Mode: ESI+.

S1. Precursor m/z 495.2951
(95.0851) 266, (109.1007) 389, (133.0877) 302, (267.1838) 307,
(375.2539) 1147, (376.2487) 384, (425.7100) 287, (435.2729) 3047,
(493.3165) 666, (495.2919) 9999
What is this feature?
Best ion formula, uncertain: C25H44NaO8+. This scan alone may not settle the call. Observed at 6.7 min.
Peak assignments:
  m/z 95.0851 C7H11+
  m/z 109.1007 C8H13+
  m/z 375.2539 C23H35O4+ (C2H9NaO4 lost)
  m/z 495.2919 C25H44NaO8+ precursor

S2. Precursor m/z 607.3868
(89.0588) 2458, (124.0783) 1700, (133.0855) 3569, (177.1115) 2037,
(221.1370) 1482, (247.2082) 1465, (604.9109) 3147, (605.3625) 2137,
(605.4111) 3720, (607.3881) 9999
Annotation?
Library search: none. Formula: undetermined. By mass alone: 89.0588 C4H9O2+. Possible markers: 89.0588 (polyethylene glycol unit). Observed at 6.8 min.

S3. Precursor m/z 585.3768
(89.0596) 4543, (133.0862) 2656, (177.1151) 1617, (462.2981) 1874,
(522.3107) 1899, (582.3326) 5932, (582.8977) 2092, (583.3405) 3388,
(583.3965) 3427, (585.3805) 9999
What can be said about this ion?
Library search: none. Formula: undetermined. By mass alone: 89.0596 C4H9O2+. Possible markers: 89.0596 (polyethylene glycol unit). Observed at 6.8 min.

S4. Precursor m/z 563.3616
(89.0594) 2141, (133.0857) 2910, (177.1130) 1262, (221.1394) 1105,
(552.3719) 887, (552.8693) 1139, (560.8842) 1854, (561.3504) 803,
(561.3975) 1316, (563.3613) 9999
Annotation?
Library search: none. Formula: undetermined. By mass alone: 89.0594 C4H9O2+. Possible markers: 89.0594 (polyethylene glycol unit). Observed at 6.8 min.

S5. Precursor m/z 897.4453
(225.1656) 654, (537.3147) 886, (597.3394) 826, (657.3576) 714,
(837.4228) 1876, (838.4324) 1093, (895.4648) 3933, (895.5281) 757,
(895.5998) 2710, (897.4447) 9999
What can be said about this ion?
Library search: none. Formula: undetermined. Mass differences fit C2H4O2 to 837.4228. Observed at 6.8 min.

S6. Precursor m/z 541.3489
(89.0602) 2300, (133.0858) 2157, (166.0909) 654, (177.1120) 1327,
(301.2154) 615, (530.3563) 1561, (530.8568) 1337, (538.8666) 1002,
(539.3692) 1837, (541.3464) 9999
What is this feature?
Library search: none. Formula: undetermined. By mass alone: 89.0602 C4H9O2+. Possible markers: 89.0602 (polyethylene glycol unit). Observed at 6.8 min.

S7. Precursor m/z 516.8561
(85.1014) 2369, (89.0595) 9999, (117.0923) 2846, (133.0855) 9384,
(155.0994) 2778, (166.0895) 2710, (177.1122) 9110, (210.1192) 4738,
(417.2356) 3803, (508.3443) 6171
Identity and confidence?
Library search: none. Formula: undetermined. By mass alone: 89.0595 C4H9O2+, 85.1014 C6H13+. Possible markers: 89.0595 (polyethylene glycol unit). Observed at 6.8 min.

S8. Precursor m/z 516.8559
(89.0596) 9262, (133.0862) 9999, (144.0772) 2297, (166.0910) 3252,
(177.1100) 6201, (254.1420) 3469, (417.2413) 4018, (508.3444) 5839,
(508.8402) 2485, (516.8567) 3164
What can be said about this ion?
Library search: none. Formula: undetermined. By mass alone: 89.0596 C4H9O2+. Possible markers: 89.0596 (polyethylene glycol unit). Observed at 6.8 min.

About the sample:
Organism: Homo sapiens
MS platform: maXis impact HD
Method: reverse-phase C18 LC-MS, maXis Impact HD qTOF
Material: stool (fecal swab)
Extract: 90% ethanol-water
Data set: American Gut Phase 1 - Metabolomics
Keywords: human, stool, fecal, metabolome
